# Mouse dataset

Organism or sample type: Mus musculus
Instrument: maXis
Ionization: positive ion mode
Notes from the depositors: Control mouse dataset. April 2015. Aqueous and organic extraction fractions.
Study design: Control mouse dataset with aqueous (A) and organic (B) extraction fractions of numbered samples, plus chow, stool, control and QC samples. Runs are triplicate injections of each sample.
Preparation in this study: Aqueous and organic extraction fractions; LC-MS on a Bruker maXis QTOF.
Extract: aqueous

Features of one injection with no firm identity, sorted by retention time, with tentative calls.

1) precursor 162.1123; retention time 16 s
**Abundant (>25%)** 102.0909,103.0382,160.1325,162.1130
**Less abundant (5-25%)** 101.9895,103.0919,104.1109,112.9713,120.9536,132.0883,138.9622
Composition C7H16NO3+; not identified further. Class: Organonitrogen compounds. A better scan would help confirm this.
Peak formulas, by exact mass: 102.0909 C5H12NO+; 103.0382 C4H7O3+; 162.1130 C7H16NO3+ (precursor)

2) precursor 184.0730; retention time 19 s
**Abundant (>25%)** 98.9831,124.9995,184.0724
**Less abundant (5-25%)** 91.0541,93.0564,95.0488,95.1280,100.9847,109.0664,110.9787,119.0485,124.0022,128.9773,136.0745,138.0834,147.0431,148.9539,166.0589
Tentative composition C5H15NO4P+. Class: Organic phosphoric acids and derivatives. May be an in-source fragment.
Peak formulas, by exact mass: 98.9831 H4O4P+; 124.9995 C2H6O4P+

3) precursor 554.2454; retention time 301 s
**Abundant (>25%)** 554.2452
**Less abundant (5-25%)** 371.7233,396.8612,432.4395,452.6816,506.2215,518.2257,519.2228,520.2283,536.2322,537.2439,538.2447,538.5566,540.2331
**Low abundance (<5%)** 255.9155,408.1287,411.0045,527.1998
Neutral losses: H2O to 536.2322, 2 H2O to 518.2257.

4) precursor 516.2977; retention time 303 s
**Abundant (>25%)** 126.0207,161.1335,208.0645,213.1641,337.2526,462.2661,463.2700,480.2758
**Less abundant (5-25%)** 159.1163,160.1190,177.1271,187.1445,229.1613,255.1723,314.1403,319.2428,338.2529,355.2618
[M+H]+ of C26H45NO7S; probably taurohyocholic acid, CC(CCC(=O)NCCS(=O)(=O)O)C1CCC2C3C(O)C(O)C4CC(O)CCC4(C)C3CCC12C or a near isomer. Class: Steroids and steroid derivatives.
Candidates for C26H45NO7S [M+H]+, with the chance of each: taurohyocholic acid, CC(CCC(=O)NCCS(=O)(=O)O)C1CCC2C3C(O)C(O)C4CC(O)CCC4(C)C3CCC12C: 0.46; CC(CCC(=O)NCCS(=O)(=O)O)C1CCC2C3(O)CCC4CC(O)CCC4(C)C3CC(O)C12C: 0.07; CC(CCC(=O)NCCS(=O)(=O)O)C1CCC2(O)C3C(O)CC4CC(O)CCC4(C)C3CCC12C: 0.04; something else: 0.43
Peak formulas, by exact mass: 126.0207 C2H8NO3S+; 159.1163 C12H15+; 177.1271 C12H17O+; 208.0645 C7H14NO4S+; 213.1641 C16H21+; 229.1613 C13H25OS+; 255.1723 C18H23O+; 314.1403 C15H24NO4S+; 338.2529 C16H36NO6+; 355.2618 C24H35O2+; 462.2661 C26H40NO4S+; 463.2700 C23H43O7S+; 480.2758 C26H42NO5S+

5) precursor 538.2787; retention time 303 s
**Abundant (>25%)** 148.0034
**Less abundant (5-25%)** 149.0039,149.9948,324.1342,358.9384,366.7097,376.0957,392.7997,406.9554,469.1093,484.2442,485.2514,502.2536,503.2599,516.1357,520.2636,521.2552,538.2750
Tentatively Taurocholic acid, CC(CCC(=O)NCCS(=O)(=O)O)C1CCC2C3C(O)CC4CC(O)CCC4(C)C3CC(O)C12C or a related isomer (C26H45NO7S, [M+Na]+). Class: Steroids and steroid derivatives.
Peak formulas, by exact mass: 521.2552 C26H42NaO7S+; 538.2750 C26H45NNaO7S+ (precursor)

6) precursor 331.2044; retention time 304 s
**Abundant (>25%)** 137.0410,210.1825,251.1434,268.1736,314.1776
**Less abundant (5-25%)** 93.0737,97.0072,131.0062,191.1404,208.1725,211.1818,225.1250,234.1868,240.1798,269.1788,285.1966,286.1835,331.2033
Tentative composition C16H31N2O3S+.
Peak formulas, by exact mass: 137.0410 C8H9S+; 225.1250 C8H21N2O3S+; 234.1868 C12H28NOS+; 251.1434 C10H23N2O3S+; 268.1736 C15H26NOS+; 285.1966 C15H29N2OS+; 286.1835 C15H28NO2S+; 314.1776 C16H28NO3S+; 331.2033 C16H31N2O3S+ (precursor)

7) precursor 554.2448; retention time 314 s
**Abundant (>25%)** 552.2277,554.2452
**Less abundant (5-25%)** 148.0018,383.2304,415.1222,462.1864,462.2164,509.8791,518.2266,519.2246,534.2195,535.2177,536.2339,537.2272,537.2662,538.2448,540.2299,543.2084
Ranked ion formulas (unconfirmed): C30H34F2N3O5+ (score 0.17, explains 71%); C27H35F3N3O6+ (score 0.11, explains 71%). Neutral losses: H2O to 536.2339.

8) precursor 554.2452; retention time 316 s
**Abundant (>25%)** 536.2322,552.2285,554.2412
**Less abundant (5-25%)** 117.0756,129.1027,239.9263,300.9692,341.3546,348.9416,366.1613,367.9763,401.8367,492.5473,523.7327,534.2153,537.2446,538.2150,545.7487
Ranked ion formulas (unconfirmed): C27H37N3NaO8+ (score 0.24, explains 52%). Neutral losses: H2O to 536.2322. Low-mass fragments fit 129.1027 C6H13N2O+.

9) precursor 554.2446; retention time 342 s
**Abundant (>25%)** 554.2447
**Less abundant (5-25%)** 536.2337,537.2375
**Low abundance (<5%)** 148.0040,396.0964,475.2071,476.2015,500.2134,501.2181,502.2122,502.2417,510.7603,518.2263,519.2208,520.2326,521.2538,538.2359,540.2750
Ranked ion formulas (unconfirmed): C30H34F2N3O5+ (score 0.17, explains 69%). Neutral losses: H2O to 536.2337, 3 H2O to 500.2134.

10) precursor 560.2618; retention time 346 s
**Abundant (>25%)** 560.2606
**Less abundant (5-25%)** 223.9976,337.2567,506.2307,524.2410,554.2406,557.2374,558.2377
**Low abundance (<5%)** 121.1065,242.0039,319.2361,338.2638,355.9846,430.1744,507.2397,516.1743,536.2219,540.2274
Neutral losses: 2 H2O to 524.2410, 3 H2O to 506.2307.

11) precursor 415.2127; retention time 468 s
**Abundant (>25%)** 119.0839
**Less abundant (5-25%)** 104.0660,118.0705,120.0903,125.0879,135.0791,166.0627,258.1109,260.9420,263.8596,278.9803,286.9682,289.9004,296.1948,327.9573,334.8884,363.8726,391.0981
Tentative composition C24H31O6+.
Peak formulas, by exact mass: 119.0839 C9H11+; 135.0791 C9H11O+

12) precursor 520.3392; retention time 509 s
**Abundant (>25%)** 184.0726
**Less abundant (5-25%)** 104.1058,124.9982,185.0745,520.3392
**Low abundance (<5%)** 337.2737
Likely formula C26H50NO7P ([M+H]+, ion C26H51NO7P+). Class: Glycerophospholipids.
Peak formulas, by exact mass: 104.1058 C5H14NO+; 124.9982 C2H6O4P+; 337.2737 C21H37O3+; 520.3392 C26H51NO7P+ (precursor)

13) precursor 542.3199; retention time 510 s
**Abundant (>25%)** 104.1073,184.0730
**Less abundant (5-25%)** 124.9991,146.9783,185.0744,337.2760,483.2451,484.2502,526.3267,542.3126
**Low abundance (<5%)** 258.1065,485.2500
Tentative composition C26H50NNaO7P+. Class: Glycerophospholipids.
Peak formulas, by exact mass: 104.1073 C5H14NO+; 483.2451 C23H41NaO7P+

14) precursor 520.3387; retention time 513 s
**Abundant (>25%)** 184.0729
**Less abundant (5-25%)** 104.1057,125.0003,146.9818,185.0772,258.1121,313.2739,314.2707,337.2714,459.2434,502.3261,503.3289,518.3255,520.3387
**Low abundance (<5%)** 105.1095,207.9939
Tentatively the lipid LPC 18:2 (C26H50NO7P, [M+H]+).
Peak formulas, by exact mass: 104.1057 C5H14NO+; 125.0003 C2H6O4P+; 258.1121 C15H16NO3+; 313.2739 C19H37O3+; 337.2714 C21H37O3+; 502.3261 C26H49NO6P+; 520.3387 C26H51NO7P+ (precursor)

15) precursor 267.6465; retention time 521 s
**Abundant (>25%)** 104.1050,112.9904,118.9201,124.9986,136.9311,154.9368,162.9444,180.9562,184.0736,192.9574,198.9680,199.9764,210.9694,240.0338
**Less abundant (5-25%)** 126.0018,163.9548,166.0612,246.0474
Reads as inorganic or metal-containing ion. A better scan would help confirm this.

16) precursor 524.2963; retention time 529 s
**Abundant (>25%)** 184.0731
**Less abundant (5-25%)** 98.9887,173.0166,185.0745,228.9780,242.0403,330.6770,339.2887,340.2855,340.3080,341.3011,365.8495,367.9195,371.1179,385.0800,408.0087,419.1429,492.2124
Tentative composition C24H47NO9P+. Class: Glycerophospholipids.
Peak formulas, by exact mass: 242.0403 C6H13NO7P+; 339.2887 C21H39O3+; 340.2855 C20H38NO3+

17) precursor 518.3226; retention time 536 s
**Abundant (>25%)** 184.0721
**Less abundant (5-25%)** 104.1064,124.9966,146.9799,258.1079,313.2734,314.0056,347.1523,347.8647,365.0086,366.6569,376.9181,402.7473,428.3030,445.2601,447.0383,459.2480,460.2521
Tentatively the lipid LPC 18:3 (C26H48NO7P, [M+H]+).
Peak formulas, by exact mass: 104.1064 C5H14NO+; 258.1079 C8H21NO6P+; 313.2734 C19H37O3+; 459.2480 C23H40O7P+

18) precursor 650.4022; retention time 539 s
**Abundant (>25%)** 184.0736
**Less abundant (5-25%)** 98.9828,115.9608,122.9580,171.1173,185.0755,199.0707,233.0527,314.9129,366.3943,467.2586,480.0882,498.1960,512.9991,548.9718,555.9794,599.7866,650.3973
Tentative composition C32H61NO10P+. Class: Glycerophospholipids.
Peak formulas, by exact mass: 98.9828 H4O4P+; 171.1173 C13H15+; 650.3973 C32H61NO10P+ (precursor)

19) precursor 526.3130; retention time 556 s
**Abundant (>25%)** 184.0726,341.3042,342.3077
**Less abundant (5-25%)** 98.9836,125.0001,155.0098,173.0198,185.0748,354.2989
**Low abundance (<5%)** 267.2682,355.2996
Tentatively the lipid LPS 18:0 (C24H48NO9P, [M+H]+).
Peak formulas, by exact mass: 98.9836 H4O4P+; 125.0001 C2H6O4P+; 155.0098 C3H8O5P+; 173.0198 C3H10O6P+; 267.2682 C18H35O+; 341.3042 C21H41O3+; 354.2989 C21H40NO3+

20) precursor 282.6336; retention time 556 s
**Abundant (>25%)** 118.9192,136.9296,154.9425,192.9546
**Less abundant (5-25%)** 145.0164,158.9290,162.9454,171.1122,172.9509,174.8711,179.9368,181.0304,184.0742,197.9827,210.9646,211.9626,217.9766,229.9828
Reads as inorganic or metal-containing ion.

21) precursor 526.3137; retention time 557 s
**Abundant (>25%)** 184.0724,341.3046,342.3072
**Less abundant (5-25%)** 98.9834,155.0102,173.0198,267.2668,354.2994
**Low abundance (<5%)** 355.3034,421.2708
Tentatively the lipid LPS 18:0 (C24H48NO9P, [M+H]+).
Peak formulas, by exact mass: 98.9834 H4O4P+; 155.0102 C3H8O5P+; 173.0198 C3H10O6P+; 267.2668 C18H35O+; 341.3046 C21H41O3+; 354.2994 C21H40NO3+; 421.2708 C21H42O6P+

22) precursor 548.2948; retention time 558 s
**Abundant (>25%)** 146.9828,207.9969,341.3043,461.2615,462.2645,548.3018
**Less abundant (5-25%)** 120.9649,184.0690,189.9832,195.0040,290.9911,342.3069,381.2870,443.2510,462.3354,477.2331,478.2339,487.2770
Tentatively the lipid LPS 18:0 (C24H48NO9P, [M+Na]+).
Peak formulas, by exact mass: 146.9828 C4H4O4P+; 207.9969 C3H8NNaO6P+; 341.3043 C21H41O3+; 487.2770 C23H45NaO7P+

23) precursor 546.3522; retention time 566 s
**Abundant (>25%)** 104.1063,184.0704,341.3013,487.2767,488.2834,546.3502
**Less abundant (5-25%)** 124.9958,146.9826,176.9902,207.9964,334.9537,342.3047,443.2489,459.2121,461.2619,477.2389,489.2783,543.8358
Tentatively the lipid LPC 18:0 (C26H54NO7P, [M+Na]+).
Peak formulas, by exact mass: 104.1063 C5H14NO+; 146.9826 C4H4O4P+; 207.9964 C3H8NNaO6P+; 341.3013 C21H41O3+; 443.2489 C21H41NaO6P+; 461.2619 C21H43NaO7P+; 487.2767 C23H45NaO7P+; 546.3502 C26H54NNaO7P+ (precursor)

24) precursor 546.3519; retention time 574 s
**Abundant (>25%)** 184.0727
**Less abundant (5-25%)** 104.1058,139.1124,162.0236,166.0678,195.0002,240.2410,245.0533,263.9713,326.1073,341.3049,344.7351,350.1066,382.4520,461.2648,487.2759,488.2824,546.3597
Tentative composition C26H54NNaO7P+. Class: Glycerophospholipids.
Peak formulas, by exact mass: 104.1058 C5H14NO+; 139.1124 C9H15O+; 245.0533 C8H15NaO5P+; 341.3049 C21H41O3+; 487.2759 C23H45NaO7P+

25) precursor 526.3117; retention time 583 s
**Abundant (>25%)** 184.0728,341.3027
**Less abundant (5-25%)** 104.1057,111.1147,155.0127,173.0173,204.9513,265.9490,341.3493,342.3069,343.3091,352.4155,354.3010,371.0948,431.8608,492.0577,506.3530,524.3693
Tentative composition C24H49NO9P+. Class: Glycerophospholipids.
Peak formulas, by exact mass: 104.1057 C5H14NO+; 341.3027 C21H41O3+; 354.3010 C21H40NO3+
